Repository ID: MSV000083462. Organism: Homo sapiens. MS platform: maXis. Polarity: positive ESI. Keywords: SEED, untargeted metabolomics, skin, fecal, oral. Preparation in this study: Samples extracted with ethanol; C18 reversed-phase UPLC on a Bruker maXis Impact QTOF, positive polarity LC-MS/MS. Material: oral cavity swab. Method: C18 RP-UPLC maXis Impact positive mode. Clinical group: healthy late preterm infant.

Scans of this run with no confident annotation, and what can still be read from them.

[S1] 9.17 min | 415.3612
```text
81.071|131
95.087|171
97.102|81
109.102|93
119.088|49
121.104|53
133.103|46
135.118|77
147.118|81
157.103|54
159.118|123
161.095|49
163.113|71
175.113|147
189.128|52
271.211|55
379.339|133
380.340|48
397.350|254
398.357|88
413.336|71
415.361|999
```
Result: Ion C28H47O2+, likely [M+H]+ of C28H46O2; structure open.
Possible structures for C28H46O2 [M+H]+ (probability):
CC(C)C(C)CCC(C)C1CCC2C3C(C=O)=C4CC(O)CCC4(C)C3CCC12C 0.08
7-Ketocampesterol, CC(C)C(C)CCC(C)C1CCC2C3C(=O)C=C4CC(O)CCC4(C)C3CCC12C 0.03
none of these 0.89
Annotated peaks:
81.071 = C6H9+
95.087 = C7H11+
97.102 = C7H13+
109.102 = C8H13+
135.118 = C10H15+
147.118 = C11H15+
159.118 = C12H15+
163.113 = C11H15O+
175.113 = C12H15O+
189.128 = C13H17O+
379.339 = C28H43+ loss of 2 H2O
397.350 = C28H45O+ loss of H2O
398.357 = C28H46O+•
415.361 = C28H47O2+ (precursor)

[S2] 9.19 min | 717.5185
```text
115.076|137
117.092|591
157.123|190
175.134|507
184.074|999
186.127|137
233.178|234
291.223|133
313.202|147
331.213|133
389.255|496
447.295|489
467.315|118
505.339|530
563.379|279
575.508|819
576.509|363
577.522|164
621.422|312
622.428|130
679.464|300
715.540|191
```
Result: Unknown.

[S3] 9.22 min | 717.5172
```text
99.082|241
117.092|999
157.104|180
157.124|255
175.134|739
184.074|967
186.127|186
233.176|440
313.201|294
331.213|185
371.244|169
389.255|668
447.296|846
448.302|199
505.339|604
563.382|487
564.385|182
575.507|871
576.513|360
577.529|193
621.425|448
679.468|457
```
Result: By mass alone: 157.124 C9H17O2+, 99.082 C6H11O+.

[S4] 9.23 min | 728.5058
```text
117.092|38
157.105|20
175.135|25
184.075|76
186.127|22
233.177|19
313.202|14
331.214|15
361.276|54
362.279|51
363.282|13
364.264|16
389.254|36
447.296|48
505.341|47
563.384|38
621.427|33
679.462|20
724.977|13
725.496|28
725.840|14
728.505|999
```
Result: By mass alone: 117.092 C6H13O2+.

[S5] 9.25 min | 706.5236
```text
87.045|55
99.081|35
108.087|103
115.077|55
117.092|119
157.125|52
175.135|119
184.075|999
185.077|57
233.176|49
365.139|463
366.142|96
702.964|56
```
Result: By mass alone: 117.092 C6H13O2+, 115.077 C6H11O2+, 87.045 C4H7O2+.

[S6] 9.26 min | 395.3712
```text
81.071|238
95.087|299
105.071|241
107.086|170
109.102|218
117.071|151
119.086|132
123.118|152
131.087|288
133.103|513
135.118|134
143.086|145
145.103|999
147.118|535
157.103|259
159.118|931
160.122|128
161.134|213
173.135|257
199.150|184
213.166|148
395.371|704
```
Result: Ion formula probably C29H47+. Likely class: Steroids and steroid derivatives.
Possible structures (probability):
Ikshusterol, CCC(CCC(C)C1CCC2C3C(O)C=C4CC(O)CCC4(C)C3CCC12C)C(C)C as [M+H-2H2O]+ 0.19
Stigmast-4-ene-3,6-diol, CCC(CCC(C)C1CCC2C3CC(O)C4=CC(O)CCC4(C)C3CCC12C)C(C)C as [M+H-2H2O]+ 0.04
CCC(CCC(C)C1CCC2C3C=CC4=CC=CCC4(C)C3CCC12C)C(C)C as [M+H]+ 0.04
none of these 0.73
Annotated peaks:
81.071 = C6H9+
95.087 = C7H11+
105.071 = C8H9+
107.086 = C8H11+
109.102 = C8H13+
117.071 = C9H9+
119.086 = C9H11+
123.118 = C9H15+
131.087 = C10H11+
133.103 = C10H13+
135.118 = C10H15+
143.086 = C11H11+
145.103 = C11H13+
147.118 = C11H15+
157.103 = C12H13+
159.118 = C12H15+
161.134 = C12H17+
173.135 = C13H17+
199.150 = C15H19+
213.166 = C16H21+
395.371 = C29H47+ (precursor)

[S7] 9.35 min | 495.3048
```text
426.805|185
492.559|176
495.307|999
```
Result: The ion is C29H45NaO3P+. Another ion of the same compound would help confirm this.

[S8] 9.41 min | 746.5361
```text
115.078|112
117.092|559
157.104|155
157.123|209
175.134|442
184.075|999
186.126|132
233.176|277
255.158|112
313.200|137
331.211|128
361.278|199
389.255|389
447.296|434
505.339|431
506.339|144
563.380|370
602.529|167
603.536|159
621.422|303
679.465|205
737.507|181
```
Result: By mass alone: 117.092 C6H13O2+.

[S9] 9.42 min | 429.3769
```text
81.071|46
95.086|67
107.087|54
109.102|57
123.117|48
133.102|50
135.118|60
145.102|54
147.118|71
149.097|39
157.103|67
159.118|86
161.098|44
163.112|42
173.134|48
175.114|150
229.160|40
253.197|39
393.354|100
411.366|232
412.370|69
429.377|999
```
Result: Tentatively CCC(CCC(C)C1CCC2C3C(=O)C=C4CC(O)CCC4(C)C3CCC12C)C(C)C or a related isomer (C29H48O2, [M+H]+). Likely class: Steroids and steroid derivatives.
Possible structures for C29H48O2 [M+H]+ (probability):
CCC(CCC(C)C1CCC2C3C(=O)C=C4CC(O)CCC4(C)C3CCC12C)C(C)C 0.24
6alpha-hydroxystigmast-4-en-3-one, CCC(CCC(C)C1CCC2C3CC(O)C4=CC(=O)CCC4(C)C3CCC12C)C(C)C 0.10
CCC(CCC(C)C1CCC2C3C(C=O)=C4CC(O)CCC4(C)C3CCC12C)C(C)C 0.05
none of these 0.61
Annotated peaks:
81.071 = C6H9+
95.086 = C7H11+
107.087 = C8H11+
109.102 = C8H13+
123.117 = C9H15+
133.102 = C10H13+
135.118 = C10H15+
145.102 = C11H13+
147.118 = C11H15+
149.097 = C10H13O+
157.103 = C12H13+
159.118 = C12H15+
161.098 = C11H13O+
163.112 = C11H15O+
173.134 = C13H17+
175.114 = C12H15O+
229.160 = C16H21O+
393.354 = C29H45+ loss of 2 H2O
411.366 = C29H47O+ loss of H2O
429.377 = C29H49O2+ (precursor)

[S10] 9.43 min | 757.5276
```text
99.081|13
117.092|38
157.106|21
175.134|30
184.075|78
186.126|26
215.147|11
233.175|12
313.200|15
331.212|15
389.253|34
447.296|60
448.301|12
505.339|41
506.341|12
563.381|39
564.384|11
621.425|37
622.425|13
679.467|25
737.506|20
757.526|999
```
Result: Ion formula probably C42H75N2NaO6P+. Another ion of the same compound would help confirm this.
Annotated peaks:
99.081 = C6H11O+
117.092 = C6H13O2+
175.134 = C9H19O3+
186.126 = C11H17NNa+
447.296 = C20H45N2NaO5P+
505.339 = C23H51N2NaO6P+
757.526 = C42H75N2NaO6P+ (precursor)

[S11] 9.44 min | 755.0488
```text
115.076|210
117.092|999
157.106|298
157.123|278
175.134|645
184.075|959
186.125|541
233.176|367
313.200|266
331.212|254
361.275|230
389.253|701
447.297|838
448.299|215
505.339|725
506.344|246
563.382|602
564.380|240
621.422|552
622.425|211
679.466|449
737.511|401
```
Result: By mass alone: 115.076 C6H11O2+.

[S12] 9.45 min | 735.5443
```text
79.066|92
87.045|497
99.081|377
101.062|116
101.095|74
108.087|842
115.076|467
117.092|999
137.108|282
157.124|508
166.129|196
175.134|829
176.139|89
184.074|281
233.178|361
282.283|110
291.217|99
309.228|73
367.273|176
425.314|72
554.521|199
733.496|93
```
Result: Ion formula probably C42H76N2O6P+. This scan alone may not settle the call.
Annotated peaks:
87.045 = C4H7O2+
99.081 = C6H11O+
115.076 = C6H11O2+
117.092 = C6H13O2+
137.108 = C8H13N2+
157.124 = C9H17O2+
175.134 = C9H19O3+
184.074 = C5H15NO4P+
367.273 = C17H40N2O4P+
425.314 = C20H46N2O5P+

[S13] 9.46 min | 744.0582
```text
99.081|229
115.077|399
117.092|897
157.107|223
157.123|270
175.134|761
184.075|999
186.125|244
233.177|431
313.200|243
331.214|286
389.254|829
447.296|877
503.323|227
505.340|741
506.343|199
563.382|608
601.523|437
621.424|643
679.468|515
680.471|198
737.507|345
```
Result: By mass alone: 117.092 C6H13O2+, 115.077 C6H11O2+.

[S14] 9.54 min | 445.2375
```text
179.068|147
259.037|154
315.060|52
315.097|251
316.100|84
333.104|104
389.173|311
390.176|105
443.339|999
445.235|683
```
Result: Ion formula probably C20H39NaO7P+.

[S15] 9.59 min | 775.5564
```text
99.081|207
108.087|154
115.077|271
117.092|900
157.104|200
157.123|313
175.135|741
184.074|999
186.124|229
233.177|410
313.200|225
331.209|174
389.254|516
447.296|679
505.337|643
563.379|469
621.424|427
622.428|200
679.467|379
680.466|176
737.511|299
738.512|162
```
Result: By mass alone: 117.092 C6H13O2+, 115.077 C6H11O2+.
